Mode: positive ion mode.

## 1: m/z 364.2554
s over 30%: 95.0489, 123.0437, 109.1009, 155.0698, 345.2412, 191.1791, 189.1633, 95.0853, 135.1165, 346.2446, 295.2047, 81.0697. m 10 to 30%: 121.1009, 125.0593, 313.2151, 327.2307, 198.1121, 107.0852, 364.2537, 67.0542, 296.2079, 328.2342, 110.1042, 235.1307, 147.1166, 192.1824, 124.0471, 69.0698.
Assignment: Likely formula C22H34O4 ([M+H]+, ion C22H35O4+). What was isolated is the M+1 isotope of that ion. (p = 0.89). Elutes at 6.1 min.

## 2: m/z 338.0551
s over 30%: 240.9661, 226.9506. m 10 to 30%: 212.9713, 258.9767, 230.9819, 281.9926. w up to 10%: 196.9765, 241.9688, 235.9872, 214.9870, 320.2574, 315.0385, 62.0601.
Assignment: Likely inorganic or metal-containing ion. (p = 0.80). Elutes at 5.9 min.

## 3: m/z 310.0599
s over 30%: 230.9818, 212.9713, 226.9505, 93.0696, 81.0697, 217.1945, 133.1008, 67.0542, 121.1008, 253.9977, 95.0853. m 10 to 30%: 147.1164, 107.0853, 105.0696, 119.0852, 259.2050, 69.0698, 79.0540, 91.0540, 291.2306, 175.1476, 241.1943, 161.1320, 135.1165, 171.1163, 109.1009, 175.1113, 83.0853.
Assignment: Likely inorganic or metal-containing ion. This scan alone may not settle the call. (p = 0.78). Elutes at 6.1 min.

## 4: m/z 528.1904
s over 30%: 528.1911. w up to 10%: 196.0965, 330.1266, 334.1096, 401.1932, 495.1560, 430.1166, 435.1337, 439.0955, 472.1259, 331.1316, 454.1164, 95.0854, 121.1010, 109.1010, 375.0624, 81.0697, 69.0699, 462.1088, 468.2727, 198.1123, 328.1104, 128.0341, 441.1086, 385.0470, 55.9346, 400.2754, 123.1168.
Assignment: Tentatively Adavivint, CC(C)CC(=O)Nc1cncc(-c2ccc3[nH]nc(-c4nc5c(-c6cccc(F)c6)cncc5[nH]4)c3c2)c1 (C29H24FN7O, [M+Na]+). (p = 0.58). Elutes at 6.2 min.
Structure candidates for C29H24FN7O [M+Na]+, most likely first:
58% Adavivint, CC(C)CC(=O)Nc1cncc(-c2ccc3[nH]nc(-c4nc5c(-c6cccc(F)c6)cncc5[nH]4)c3c2)c1
42% other
Peak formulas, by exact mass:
528.1911 = C29H24FN7NaO+ precursor
454.1164 = C25H14FN7Na+ loss of C4H10O
441.1086 = C24H13FN7Na+•
439.0955 = C26H13FN4NaO+ loss of C3H11N3
435.1337 = C23H17FN6NaO+ loss of C6H7N
430.1166 = C23H14FN7Na+ loss of C6H10O
334.1096 = C18H13FN5O+
196.0965 = C6H12FN5Na+
123.1168 = C9H15+
109.1010 = C8H13+
95.0854 = C7H11+
81.0697 = C6H9+
69.0699 = C5H9+

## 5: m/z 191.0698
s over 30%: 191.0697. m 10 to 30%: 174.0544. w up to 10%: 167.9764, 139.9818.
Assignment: Ion formula C11H11O3+; adduct and structure open. This scan alone may not settle the call. Elutes at 6.0 min.

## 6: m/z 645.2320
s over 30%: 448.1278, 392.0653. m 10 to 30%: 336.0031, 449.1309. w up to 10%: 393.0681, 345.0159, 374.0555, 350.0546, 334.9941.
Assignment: Best ion formula, uncertain: C33H39O13+. What was isolated is the M+2 isotope of that ion. Elutes at 5.9 min.

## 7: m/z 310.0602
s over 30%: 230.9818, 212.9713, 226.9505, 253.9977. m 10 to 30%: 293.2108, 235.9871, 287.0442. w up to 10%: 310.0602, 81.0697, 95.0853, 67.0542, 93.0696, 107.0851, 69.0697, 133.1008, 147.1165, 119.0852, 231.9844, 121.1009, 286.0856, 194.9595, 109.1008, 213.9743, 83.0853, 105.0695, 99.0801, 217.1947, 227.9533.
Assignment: Likely inorganic or metal-containing ion. (p = 0.80). Elutes at 6.3 min.

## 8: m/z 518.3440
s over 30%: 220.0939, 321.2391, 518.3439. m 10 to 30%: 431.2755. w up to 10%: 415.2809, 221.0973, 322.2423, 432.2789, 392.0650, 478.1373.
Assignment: Best ion formula, uncertain: C28H49NNaO6+. (p = 0.63). Elutes at 6.2 min.
Peak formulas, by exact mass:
518.3439 = C28H49NNaO6+ precursor
431.2755 = C24H40NaO5+ loss of C4H9NO
415.2809 = C24H40NaO4+
321.2391 = C18H34NaO3+
220.0939 = C10H15NNaO3+

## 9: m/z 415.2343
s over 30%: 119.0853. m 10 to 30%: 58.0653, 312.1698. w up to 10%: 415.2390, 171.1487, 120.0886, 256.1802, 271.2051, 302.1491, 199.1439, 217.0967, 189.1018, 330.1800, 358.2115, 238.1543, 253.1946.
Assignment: Tentatively Tentoxin, CC(C)CC1NC(=O)C(C)N(C)C(=O)CNC(=O)C(=Cc2ccccc2)N(C)C1=O or a related isomer (C22H30N4O4, [M+H]+). (p = 0.65). Elutes at 6.0 min.
Structure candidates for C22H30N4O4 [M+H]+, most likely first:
65% Tentoxin, CC(C)CC1NC(=O)C(C)N(C)C(=O)CNC(=O)C(=Cc2ccccc2)N(C)C1=O
6% CCCCC1NC(=O)C(C)N(C)C(=O)CNC(=O)C(=Cc2ccccc2)N(C)C1=O
5% CC(C)CC1NC(=O)C(=Cc2ccccc2)N(C)C(=O)CNC(=O)C(C)N(C)C1=O
24% other
Peak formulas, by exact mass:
312.1698 = C18H22N3O2+
256.1802 = C16H22N3+
171.1487 = C9H19N2O+
119.0853 = C9H11+
58.0653 = C3H8N+

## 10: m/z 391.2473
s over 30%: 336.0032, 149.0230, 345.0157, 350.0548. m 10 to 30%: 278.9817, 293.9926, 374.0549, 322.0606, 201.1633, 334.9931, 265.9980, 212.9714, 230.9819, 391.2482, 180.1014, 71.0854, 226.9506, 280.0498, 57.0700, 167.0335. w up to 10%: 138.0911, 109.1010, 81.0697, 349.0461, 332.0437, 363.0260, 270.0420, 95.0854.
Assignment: Ion formula C23H35O5+; adduct and structure open. This scan alone may not settle the call. Much of the strong signal is not assigned to this ion. Elutes at 6.0 min.

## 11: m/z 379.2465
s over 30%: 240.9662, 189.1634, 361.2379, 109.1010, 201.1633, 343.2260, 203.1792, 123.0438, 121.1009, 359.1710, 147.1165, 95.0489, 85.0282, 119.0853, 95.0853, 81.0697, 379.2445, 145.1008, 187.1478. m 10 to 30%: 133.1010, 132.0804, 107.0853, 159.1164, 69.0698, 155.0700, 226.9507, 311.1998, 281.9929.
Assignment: Likely formula C22H34O5 ([M+H]+, ion C22H35O5+). (p = 0.94). Elutes at 6.1 min.
Peak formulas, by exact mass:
379.2445 = C22H35O5+ precursor
343.2260 = C22H31O3+ loss of 2 H2O
311.1998 = C21H27O2+ loss of CH8O3
203.1792 = C15H23+
201.1633 = C15H21+
189.1634 = C14H21+
187.1478 = C14H19+
159.1164 = C12H15+
155.0700 = C8H11O3+
147.1165 = C11H15+
145.1008 = C11H13+
133.1010 = C10H13+
123.0438 = C7H7O2+
119.0853 = C9H11+
109.1010 = C8H13+
107.0853 = C8H11+
95.0853 = C7H11+
95.0489 = C6H7O+
85.0282 = C4H5O2+
81.0697 = C6H9+
69.0698 = C5H9+

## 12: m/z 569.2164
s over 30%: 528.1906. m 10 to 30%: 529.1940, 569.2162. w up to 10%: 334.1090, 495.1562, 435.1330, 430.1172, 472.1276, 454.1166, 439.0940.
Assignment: Best ion formula, uncertain: C31H27FN8NaO+. This ion alone may not settle the call. (p = 0.67). Elutes at 6.1 min.
Peak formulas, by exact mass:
569.2162 = C31H27FN8NaO+ precursor
528.1906 = C29H24FN7NaO+ loss of C2H3N

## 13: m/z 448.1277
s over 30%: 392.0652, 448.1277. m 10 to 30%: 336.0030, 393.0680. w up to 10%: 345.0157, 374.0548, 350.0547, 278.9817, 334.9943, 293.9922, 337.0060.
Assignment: Likely metal adduct ion. (p = 0.50). Elutes at 5.9 min.

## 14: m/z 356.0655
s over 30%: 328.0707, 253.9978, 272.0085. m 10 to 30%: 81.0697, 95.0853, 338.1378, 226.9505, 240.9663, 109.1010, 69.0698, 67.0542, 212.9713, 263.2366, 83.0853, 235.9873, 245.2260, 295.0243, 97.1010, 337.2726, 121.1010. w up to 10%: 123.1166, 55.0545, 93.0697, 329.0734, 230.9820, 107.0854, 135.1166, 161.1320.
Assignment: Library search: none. No confident formula. Mass differences fit CO to 328.0707. Fragments with one fitting formula: 135.1166 C10H15+, 123.1166 C9H15+, 109.1010 C8H13+, 107.0854 C8H11+, 97.1010 C7H13+, 95.0853 C7H11+, 93.0697 C7H9+, 83.0853 C6H11+, 81.0697 C6H9+, 69.0698 C5H9+, 67.0542 C5H7+, 55.0545 C4H7+. Elutes at 6.2 min.

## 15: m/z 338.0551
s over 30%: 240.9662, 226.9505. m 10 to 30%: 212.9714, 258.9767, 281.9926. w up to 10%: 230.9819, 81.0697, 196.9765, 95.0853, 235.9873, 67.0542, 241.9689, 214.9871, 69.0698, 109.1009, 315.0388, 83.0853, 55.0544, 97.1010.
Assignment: Likely inorganic or metal-containing ion. (p = 0.80). Elutes at 6.1 min.

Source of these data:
Source: Alternaria
Acquired on: Q Exactive
Preparation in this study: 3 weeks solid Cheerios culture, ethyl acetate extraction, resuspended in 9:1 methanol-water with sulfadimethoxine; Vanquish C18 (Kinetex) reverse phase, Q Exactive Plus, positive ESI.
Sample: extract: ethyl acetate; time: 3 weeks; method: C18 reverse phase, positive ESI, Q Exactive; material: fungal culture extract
Data set: Chemical and Genetic Fungal Diversity
